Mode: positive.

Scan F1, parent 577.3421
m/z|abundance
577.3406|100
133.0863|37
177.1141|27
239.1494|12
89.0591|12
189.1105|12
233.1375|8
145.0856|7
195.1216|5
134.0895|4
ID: C25H53O14+; most likely C25H52O14 as [M+H]+. No structure assigned. Confidence 0.78. RT = 2.7 min

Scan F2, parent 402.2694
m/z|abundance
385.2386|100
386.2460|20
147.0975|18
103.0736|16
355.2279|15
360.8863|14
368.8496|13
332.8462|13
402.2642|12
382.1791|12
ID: Best ion formula, uncertain: C17H40NO9+. This scan alone may not settle the call. RT = 2.8 min

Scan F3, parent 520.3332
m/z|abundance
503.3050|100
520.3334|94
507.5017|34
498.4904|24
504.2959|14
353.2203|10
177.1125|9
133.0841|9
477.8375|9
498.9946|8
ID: Mass differences fit NH3 to 503.3050. Tentatively undecaethylene glycol, OCCOCCOCCOCCOCCOCCOCCOCCOCCOCCOCCO (C22H46O12, [M+NH4]+). This scan alone may not settle the call. Confidence 0.56. RT = 2.8 min.
Structure candidates for C22H46O12 [M+NH4]+, most likely first: undecaethylene glycol, OCCOCCOCCOCCOCCOCCOCCOCCOCCOCCOCCO, p=0.56; not listed, p=0.44

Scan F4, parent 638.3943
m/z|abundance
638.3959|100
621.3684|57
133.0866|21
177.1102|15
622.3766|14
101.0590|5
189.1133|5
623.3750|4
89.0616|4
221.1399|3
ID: Mass differences fit NH3 to 621.3684. C27H60NO15+; most likely C27H56O15 as [M+NH4]+. No structure assigned. Likely class: Glycerolipids. Confidence 0.75. RT = 2.8 min

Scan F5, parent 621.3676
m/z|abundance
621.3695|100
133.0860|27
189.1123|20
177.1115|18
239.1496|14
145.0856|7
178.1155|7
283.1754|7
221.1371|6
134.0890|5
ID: Best ion formula, uncertain: C27H57O15+. Another ion of the same compound would help confirm this. Confidence 0.76. RT = 2.8 min

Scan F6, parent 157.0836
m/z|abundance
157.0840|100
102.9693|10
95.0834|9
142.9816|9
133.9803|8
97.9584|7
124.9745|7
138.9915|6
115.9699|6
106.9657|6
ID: Best ion formula, uncertain: C6H14NaO3+. This scan alone may not settle the call. RT = 2.8 min

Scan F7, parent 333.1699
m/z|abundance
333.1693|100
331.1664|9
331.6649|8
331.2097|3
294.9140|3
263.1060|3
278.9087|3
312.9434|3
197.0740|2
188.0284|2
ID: Best ion formula, uncertain: C19H25O5+. Another ion of the same compound would help confirm this. RT = 2.8 min

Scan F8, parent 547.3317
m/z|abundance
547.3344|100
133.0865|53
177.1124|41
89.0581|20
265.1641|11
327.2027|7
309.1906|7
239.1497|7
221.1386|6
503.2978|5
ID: Tentatively dodecaethylene glycol, OCCOCCOCCOCCOCCOCCOCCOCCOCCOCCOCCOCCO (C24H50O13, [M+H]+). Likely class: Organooxygen compounds. Confidence 0.67. RT = 2.9 min.
Structure candidates for C24H50O13 [M+H]+, most likely first: dodecaethylene glycol, OCCOCCOCCOCCOCCOCCOCCOCCOCCOCCOCCOCCO, p=0.67; not listed, p=0.33

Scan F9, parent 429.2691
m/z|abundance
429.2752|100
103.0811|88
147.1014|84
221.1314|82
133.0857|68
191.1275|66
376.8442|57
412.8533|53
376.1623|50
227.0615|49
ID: Best ion formula, uncertain: C19H41O10+. This scan alone may not settle the call. Some main peaks are unassigned, so the spectrum may be mixed. RT = 2.9 min

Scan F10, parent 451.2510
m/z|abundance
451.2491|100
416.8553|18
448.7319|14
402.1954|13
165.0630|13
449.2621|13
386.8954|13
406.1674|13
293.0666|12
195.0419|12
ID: Ion formula C19H40NaO10+; adduct and structure open. Another ion of the same compound would help confirm this. Some main peaks are unassigned, so the spectrum may be mixed. RT = 2.9 min

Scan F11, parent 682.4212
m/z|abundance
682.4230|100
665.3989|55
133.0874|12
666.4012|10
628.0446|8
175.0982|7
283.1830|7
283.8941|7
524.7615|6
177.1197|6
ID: Mass differences fit NH3 to 665.3989. C29H64NO16+; most likely C29H60O16 as [M+NH4]+. No structure assigned. This scan alone may not settle the call. Confidence 0.71. RT = 2.9 min

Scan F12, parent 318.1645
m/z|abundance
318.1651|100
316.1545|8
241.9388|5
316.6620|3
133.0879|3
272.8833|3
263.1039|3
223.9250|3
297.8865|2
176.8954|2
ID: Best ion formula, uncertain: C16H25NNaO4+. Another ion of the same compound would help confirm this. RT = 3.0 min

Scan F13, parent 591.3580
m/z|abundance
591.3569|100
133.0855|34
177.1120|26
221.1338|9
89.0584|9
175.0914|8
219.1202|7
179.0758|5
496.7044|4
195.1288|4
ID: [M+H]+ of C26H54O14, probably HO-PEG13-OH, OCCOCCOCCOCCOCCOCCOCCOCCOCCOCCOCCOCCOCCO. Likely class: Organooxygen compounds. Confidence 0.83. RT = 3.0 min.
Structure candidates for C26H54O14 [M+H]+, most likely first: HO-PEG13-OH, OCCOCCOCCOCCOCCOCCOCCOCCOCCOCCOCCOCCOCCO, p=0.83; not listed, p=0.17

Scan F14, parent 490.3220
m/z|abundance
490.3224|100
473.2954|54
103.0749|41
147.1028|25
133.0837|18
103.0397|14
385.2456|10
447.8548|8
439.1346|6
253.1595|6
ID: Mass differences fit NH3 to 473.2954. C21H48NO11+; most likely C21H44O11 as [M+NH4]+. No structure assigned. Confidence 0.75. RT = 3.0 min.
Structure candidates for C21H44O11 [M+NH4]+, most likely first: COCCOCCOCCOCCOCCOCCOCCOCCOCCOCCO, p=0.48; OCCCOCCOCCOCCOCCOCCOCCOCCOCCOCCO (in silico), p=0.03; not listed, p=0.49

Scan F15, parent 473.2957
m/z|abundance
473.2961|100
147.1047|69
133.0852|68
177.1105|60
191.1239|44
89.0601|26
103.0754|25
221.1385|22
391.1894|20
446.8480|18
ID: C21H45O11+; most likely C21H44O11 as [M+H]+. No structure assigned. Some main peaks are unassigned, so the spectrum may be mixed. RT = 3.0 min

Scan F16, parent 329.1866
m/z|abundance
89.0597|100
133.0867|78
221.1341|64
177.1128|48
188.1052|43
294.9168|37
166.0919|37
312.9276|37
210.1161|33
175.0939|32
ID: Small ions: 89.0597 C4H9O2+. RT = 3.0 min

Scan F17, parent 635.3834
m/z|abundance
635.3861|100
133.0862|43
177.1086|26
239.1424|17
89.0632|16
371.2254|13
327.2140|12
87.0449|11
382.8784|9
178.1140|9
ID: [M+H]+ of C28H58O15, probably HO-PEG14-OH, OCCOCCOCCOCCOCCOCCOCCOCCOCCOCCOCCOCCOCCOCCO. RT = 3.0 min

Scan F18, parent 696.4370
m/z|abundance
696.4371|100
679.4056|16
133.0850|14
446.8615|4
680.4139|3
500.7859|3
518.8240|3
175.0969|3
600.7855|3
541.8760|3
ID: Mass differences fit NH3 to 679.4056. Best ion formula, uncertain: C30H66NO16+. RT = 3.1 min

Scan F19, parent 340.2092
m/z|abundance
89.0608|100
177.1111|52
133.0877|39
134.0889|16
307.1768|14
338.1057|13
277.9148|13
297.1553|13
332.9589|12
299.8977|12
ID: Small ions: 89.0608 C4H9O2+. Candidate ion formulas, none certain: C18H30NO5+ 0.10. RT = 3.1 min

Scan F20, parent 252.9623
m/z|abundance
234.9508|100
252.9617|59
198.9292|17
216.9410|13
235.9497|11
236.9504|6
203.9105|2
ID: Likely inorganic or metal-containing ion. Confidence 0.80. RT = 3.1 min

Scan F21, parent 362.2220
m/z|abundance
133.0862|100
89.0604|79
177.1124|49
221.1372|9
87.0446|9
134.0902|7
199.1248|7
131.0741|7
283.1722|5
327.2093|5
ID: Small ions: 89.0604 C4H9O2+, 87.0446 C4H7O2+. RT = 3.2 min

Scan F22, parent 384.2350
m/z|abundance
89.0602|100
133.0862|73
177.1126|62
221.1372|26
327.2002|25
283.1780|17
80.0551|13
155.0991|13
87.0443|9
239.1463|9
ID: C18H35NNaO6+; most likely C18H35NO6 as [M+Na]+. No structure assigned. Another ion of the same compound would help confirm this. Confidence 0.74. RT = 3.2 min

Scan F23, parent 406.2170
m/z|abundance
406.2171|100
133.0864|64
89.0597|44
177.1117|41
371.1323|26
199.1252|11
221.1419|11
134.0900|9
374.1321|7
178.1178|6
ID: Small ions: 89.0597 C4H9O2+. RT = 3.2 min

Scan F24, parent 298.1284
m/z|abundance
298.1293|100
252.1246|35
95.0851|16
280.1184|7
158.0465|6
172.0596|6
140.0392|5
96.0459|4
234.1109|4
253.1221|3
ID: Mass differences fit H2O to 280.1184, CH2O2 to 252.1246, CH2O2 + H2O to 234.1109. Best ion formula, uncertain: C14H20NO6+. Confidence 0.51. RT = 3.3 min

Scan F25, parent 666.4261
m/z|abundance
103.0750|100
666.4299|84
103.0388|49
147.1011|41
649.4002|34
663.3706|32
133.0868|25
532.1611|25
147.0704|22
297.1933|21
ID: Mass differences fit NH3 to 649.4002. C29H64NO15+; most likely C29H60O15 as [M+NH4]+. No structure assigned. RT = 3.3 min

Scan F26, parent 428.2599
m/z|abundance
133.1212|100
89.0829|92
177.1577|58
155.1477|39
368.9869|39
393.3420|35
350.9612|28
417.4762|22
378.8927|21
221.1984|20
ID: Small ions: 133.1212 C7H17O2+. RT = 3.3 min

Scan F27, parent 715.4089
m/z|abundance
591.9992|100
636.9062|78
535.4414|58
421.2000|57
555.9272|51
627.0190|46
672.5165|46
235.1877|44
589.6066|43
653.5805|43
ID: Best ion formula, uncertain: C31H64NaO16+. Another ion of the same compound would help confirm this. RT = 3.4 min

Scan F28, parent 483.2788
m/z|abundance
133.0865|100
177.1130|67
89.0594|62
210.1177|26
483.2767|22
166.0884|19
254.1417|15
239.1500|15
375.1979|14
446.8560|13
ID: Small ions: 89.0594 C4H9O2+. RT = 3.4 min

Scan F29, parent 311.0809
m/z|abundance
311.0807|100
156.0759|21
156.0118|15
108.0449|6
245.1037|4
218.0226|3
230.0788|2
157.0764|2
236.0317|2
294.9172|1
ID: [M+H]+ of C12H14N4O4S, probably Sulfadimethoxine, COc1cc(NS(=O)(=O)c2ccc(N)cc2)nc(OC)n1. Likely class: Benzene and substituted derivatives. Confidence 0.76. RT = 3.4 min.
Structure candidates for C12H14N4O4S [M+H]+, most likely first: Sulfadimethoxine, COc1cc(NS(=O)(=O)c2ccc(N)cc2)nc(OC)n1, p=0.76; sulphamoprine, COc1cc(OC)nc(NS(=O)(=O)c2ccc(N)cc2)n1, p=0.09; Sulfadoxine, COc1ncnc(NS(=O)(=O)c2ccc(N)cc2)c1OC, p=0.05; not listed, p=0.10

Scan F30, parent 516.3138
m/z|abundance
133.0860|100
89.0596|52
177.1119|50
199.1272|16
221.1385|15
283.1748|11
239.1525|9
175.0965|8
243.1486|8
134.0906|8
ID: Small ions: 89.0596 C4H9O2+. RT = 3.5 min

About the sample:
Sample origin: Homo sapiens
MS platform: maXis
Preparation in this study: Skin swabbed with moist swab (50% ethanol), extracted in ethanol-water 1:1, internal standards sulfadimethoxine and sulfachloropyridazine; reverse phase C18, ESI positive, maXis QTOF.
Clinical group: healthy
Extract: ethanol-water 1:1
Material: facial skin swab
Method: C18 reverse phase, ESI positive, maXis
Study: Shiseido skin samples
Tags: skin, beauty products
Accession: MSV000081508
